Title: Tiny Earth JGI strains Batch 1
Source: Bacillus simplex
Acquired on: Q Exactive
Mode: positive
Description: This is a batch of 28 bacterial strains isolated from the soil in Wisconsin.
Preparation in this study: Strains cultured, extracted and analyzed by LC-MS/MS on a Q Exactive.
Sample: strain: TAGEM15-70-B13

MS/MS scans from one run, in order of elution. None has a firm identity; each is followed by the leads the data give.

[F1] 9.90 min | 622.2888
70.066/205 [C4H8N+] 84.082/202 [C5H10N+] 132.081/872 [C9H10N+] 133.085/282 167.082/169 [C8H11N2O2+] 183.150/117 [C10H19N2O+] 201.139/981 [C13H17N2+] 202.143/519
229.134/532 [C14H17N2O+] 230.138/389 257.129/999 [C15H17N2O2+] 258.133/747 264.135/60 [C13H18N3O3+] 349.224/143 350.228/164 378.223/61
411.204/173 412.207/376 [C17H31N3NaO7+] 440.143/51 [C20H23N3NaO7+] 509.260/72 594.349/378 622.286/92 [precursor]
Assignment: Tentative composition C30H41N5NaO8+. Another ion of the same compound would help confirm this. Confidence 0.64.

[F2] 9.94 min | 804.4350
70.066/999 [C4H8N+] 72.082/48 [C4H10N+] 86.097/203 [C5H12N+] 98.061/126 [C5H8NO+] 104.053/51 [C4H10NS+] 126.056/45 [C6H8NO2+] 181.098/141 [C9H13N2O2+] 183.150/255 [C10H19N2O+]
199.108/140 [C9H15N2O3+] 203.121/46 [C9H19N2OS+] 211.145/178 [C11H19N2O2+] 278.150/135 [C14H20N3O3+] 280.166/43 [C14H22N3O3+] 391.234/40 395.229/43 480.320/45
490.304/111 508.314/140 594.297/45 639.354/46 691.350/67 [C33H51N6O8S+] 804.431/59 [precursor]
Assignment: Tentative composition C39H62N7O9S+. Confidence 0.51.

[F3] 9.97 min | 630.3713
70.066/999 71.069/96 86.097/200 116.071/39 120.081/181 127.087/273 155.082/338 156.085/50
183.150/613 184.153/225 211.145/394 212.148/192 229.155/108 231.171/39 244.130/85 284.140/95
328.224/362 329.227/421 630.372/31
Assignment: Tentative composition C32H49N6O7+. The selected precursor is its M+1 isotope peak. Confidence 0.73.

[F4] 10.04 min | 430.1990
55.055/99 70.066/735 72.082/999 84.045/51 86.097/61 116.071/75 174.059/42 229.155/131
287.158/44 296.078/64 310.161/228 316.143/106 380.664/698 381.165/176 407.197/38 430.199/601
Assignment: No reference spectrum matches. Formula: undetermined. Fragments with one fitting formula: 116.071 C5H10NO2+, 86.097 C5H12N+, 84.045 C4H6NO+.

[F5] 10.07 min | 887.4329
70.066/132 [C4H8N+] 82.095/26 93.903/27 165.932/30 270.998/36 611.317/41 657.322/44 668.778/30
731.975/39 739.788/46 756.393/134 804.930/39 887.431/999 [precursor]
Assignment: Tentative composition C40H64N8NaO11S+. Another ion of the same compound would help confirm this. Confidence 0.76.

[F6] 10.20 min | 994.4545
70.030/81 [C3H4NO+] 70.066/478 [C4H8N+] 86.097/167 [C5H12N+] 116.071/220 [C5H10NO2+] 120.081/148 [C8H10N+] 136.076/75 [C8H10NO+] 147.077/132 [C5H11N2O3+] 185.056/87
231.062/72 233.129/999 [C13H17N2O2+] 244.094/192 261.124/807 [C14H17N2O3+] 279.134/143 [C13H16N6Na+] 313.115/83 359.120/179 376.187/776
488.180/135 506.190/195 591.281/242 601.266/78 619.275/410 879.392/201
Assignment: Tentative composition C45H65N9NaO15+. Another ion of the same compound would help confirm this. Confidence 0.59.

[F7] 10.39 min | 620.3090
70.066/883 [C4H8N+] 86.097/41 [C5H12N+] 176.107/39 224.108/370 [C15H14NO+] 226.155/35 244.166/98 [C11H22N3O3+] 252.102/96 [C16H14NO2+] 293.165/77 [C19H21N2O+]
321.160/979 [C20H21N2O2+] 348.193/35 349.155/999 [C21H21N2O3+] 377.150/118 [C22H21N2O4+] 474.202/31 620.309/730 [precursor]
Assignment: Tentative composition C33H42N5O7+. Confidence 0.59.

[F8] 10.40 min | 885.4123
70.066/223 [C4H8N+] 86.097/50 [C5H12N+] 91.106/46 146.126/52 177.019/46 [C9H5O4+] 178.012/47 199.109/44 270.975/50
310.153/68 315.782/49 410.801/43 412.016/44 418.781/43 465.071/50 504.901/47 536.250/363
564.243/72 635.320/58 703.137/51 740.534/55 828.390/49 885.412/999 [precursor]
Assignment: Ion C43H58N8NaO11+, likely [M+Na]+ of C43H58N8O11; structure open. Likely class: Polypeptides. Another ion of the same compound would help confirm this. Confidence 0.84.

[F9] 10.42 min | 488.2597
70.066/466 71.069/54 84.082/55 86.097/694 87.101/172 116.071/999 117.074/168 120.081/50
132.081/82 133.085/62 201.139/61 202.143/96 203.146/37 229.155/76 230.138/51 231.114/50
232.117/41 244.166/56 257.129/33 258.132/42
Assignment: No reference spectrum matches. Formula: undetermined. Fragments with one fitting formula: 132.081 C9H10N+, 116.071 C5H10NO2+, 86.097 C5H12N+, 84.082 C5H10N+. Possible markers: 86.097 (leucine or isoleucine immonium).

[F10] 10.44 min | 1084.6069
126.055/39 169.134/244 [C9H17N2O+] 197.129/481 [C10H17N2O2+] 213.087/34 230.114/134 [C9H16N3O4+] 263.140/510 [C14H19N2O3+] 296.198/256 [C15H26N3O3+] 298.177/49 [C14H24N3O4+]
313.152/30 331.162/97 360.193/999 [C19H26N3O4+] 395.267/111 459.260/32 496.315/43 527.279/34 608.341/87
624.370/40 626.352/121 707.411/308 708.397/37 725.422/382
Assignment: [M+H]+ of C52H81N11O14; a weak lead is CC(C)C(NC(=O)C(NC(=O)C1CCCN1C(=O)C(NC(=O)C(CCC(N)=O)NC(=O)C(N)C(C)O)C(C)O)C(C)C)C(=O)NC(C(=O)N1CCCC1C(=O)N1CCCC1C(=O)NC(Cc1ccccc1)C(=O)O)C(C)C or something close to it. Likely class: Carboxylic acids and derivatives. Confidence 0.51.
Structure candidates for C52H81N11O14 [M+H]+, most likely first: CC(C)C(NC(=O)C(NC(=O)C1CCCN1C(=O)C(NC(=O)C(CCC(N)=O)NC(=O)C(N)C(C)O)C(C)O)C(C)C)C(=O)NC(C(=O)N1CCCC1C(=O)N1CCCC1C(=O)NC(Cc1ccccc1)C(=O)O)C(C)C (0.35) | other (0.65)

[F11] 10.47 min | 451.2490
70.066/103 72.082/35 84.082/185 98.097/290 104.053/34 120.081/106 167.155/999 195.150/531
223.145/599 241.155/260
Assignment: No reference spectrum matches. Formula: undetermined. Fragments with one fitting formula: 167.155 C10H19N2+, 120.081 C8H10N+, 98.097 C6H12N+, 84.082 C5H10N+. Possible markers: 84.082 (lysine or pipecolate immonium).

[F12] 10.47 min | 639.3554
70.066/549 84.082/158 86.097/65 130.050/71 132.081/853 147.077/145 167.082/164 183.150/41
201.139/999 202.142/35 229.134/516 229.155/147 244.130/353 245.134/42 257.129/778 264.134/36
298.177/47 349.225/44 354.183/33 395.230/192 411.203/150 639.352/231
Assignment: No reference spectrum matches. Ranked ion formulas (unconfirmed): C38H47N4O5+ (score 0.21, explains 90%). Fragments with one fitting formula: 167.082 C8H11N2O2+, 147.077 C5H11N2O3+, 132.081 C9H10N+, 130.050 C5H8NO3+, 86.097 C5H12N+, 84.082 C5H10N+. Possible markers: 84.082 (lysine or pipecolate immonium).

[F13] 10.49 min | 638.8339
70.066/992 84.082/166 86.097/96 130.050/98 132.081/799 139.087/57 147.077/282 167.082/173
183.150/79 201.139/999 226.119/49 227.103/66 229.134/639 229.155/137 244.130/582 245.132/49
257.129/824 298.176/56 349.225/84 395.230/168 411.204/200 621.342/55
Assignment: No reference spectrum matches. Formula: undetermined. Fragments with one fitting formula: 167.082 C8H11N2O2+, 147.077 C5H11N2O3+, 139.087 C7H11N2O+, 132.081 C9H10N+, 130.050 C5H8NO3+, 86.097 C5H12N+, 84.082 C5H10N+. Possible markers: 84.082 (lysine or pipecolate immonium).

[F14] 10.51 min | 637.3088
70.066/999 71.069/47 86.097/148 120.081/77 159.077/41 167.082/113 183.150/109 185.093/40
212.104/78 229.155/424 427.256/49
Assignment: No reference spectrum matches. Formula: undetermined. Fragments with one fitting formula: 167.082 C8H11N2O2+, 120.081 C8H10N+, 86.097 C5H12N+.

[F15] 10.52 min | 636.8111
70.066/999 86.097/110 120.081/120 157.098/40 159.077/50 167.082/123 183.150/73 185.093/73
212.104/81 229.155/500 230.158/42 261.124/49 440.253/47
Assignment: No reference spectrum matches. Formula: undetermined. Fragments with one fitting formula: 167.082 C8H11N2O2+, 159.077 C6H11N2O3+, 120.081 C8H10N+, 86.097 C5H12N+.

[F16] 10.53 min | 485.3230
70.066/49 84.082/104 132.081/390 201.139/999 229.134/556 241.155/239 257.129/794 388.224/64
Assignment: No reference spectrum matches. Ranked ion formulas (unconfirmed): C25H45N2O7+ (score 0.67, explains 87%). Under C25H45N2O7+: fragments: 257.129 C15H17N2O2+, 241.155 C12H21N2O3+, 229.134 C14H17N2O+, 201.139 C13H17N2+, 132.081 C9H10N+, 84.082 C5H10N+, 70.066 C4H8N+.

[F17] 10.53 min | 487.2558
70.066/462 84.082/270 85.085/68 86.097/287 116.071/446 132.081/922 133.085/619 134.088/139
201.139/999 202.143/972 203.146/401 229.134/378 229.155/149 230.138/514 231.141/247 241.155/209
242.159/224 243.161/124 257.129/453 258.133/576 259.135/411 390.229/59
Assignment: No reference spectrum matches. Formula: undetermined. Fragments with one fitting formula: 132.081 C9H10N+, 116.071 C5H10NO2+, 86.097 C5H12N+, 84.082 C5H10N+. Possible markers: 86.097 (leucine or isoleucine immonium), 84.082 (lysine or pipecolate immonium).

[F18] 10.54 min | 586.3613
70.066/999 [C4H8N+] 72.082/60 [C4H10N+] 86.097/203 [C5H12N+] 120.081/69 [C8H10N+] 183.150/612 [C10H19N2O+] 211.145/413 [C11H19N2O2+] 217.134/160 [C13H17N2O+] 245.129/113 [C14H17N2O2+]
279.171/53 [C15H23N2O3+] 342.239/270 [C17H32N3O4+] 376.223/215 473.278/98 [C25H37N4O5+] 586.362/77 [precursor]
Assignment: [M+H]+ of C31H47N5O6; a weak lead is CC(C)CC(N)C(=O)NC(CC(C)C)C(=O)N1CCCC1C(=O)N1CCCC1C(=O)NC(Cc1ccccc1)C(=O)O or something close to it. Confidence 0.51.

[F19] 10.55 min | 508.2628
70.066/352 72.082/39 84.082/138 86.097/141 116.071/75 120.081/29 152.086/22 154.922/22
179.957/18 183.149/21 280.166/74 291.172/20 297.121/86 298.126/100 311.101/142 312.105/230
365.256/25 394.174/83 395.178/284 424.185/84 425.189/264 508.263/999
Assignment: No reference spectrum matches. Formula: undetermined. Fragments with one fitting formula: 120.081 C8H10N+, 116.071 C5H10NO2+, 86.097 C5H12N+, 84.082 C5H10N+. Possible markers: 86.097 (leucine or isoleucine immonium), 84.082 (lysine or pipecolate immonium).

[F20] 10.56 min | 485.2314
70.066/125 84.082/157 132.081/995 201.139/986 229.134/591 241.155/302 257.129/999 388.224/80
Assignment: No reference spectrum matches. Formula: undetermined. Fragments with one fitting formula: 132.081 C9H10N+, 84.082 C5H10N+. Possible markers: 84.082 (lysine or pipecolate immonium).

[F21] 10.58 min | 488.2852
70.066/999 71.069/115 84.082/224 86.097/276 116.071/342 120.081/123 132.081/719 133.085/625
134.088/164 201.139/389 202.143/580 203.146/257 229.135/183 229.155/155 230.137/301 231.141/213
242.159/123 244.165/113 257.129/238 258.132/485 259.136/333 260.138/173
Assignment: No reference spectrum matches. Formula: undetermined. Fragments with one fitting formula: 132.081 C9H10N+, 120.081 C8H10N+, 116.071 C5H10NO2+, 86.097 C5H12N+, 84.082 C5H10N+. Possible markers: 86.097 (leucine or isoleucine immonium), 84.082 (lysine or pipecolate immonium).

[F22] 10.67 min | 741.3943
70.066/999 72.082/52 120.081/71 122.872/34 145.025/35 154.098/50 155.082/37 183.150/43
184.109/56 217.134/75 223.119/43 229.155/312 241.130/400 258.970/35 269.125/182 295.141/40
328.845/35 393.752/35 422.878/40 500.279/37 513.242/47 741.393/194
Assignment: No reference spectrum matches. Formula: undetermined. Fragments with one fitting formula: 154.098 C7H12N3O+, 120.081 C8H10N+.
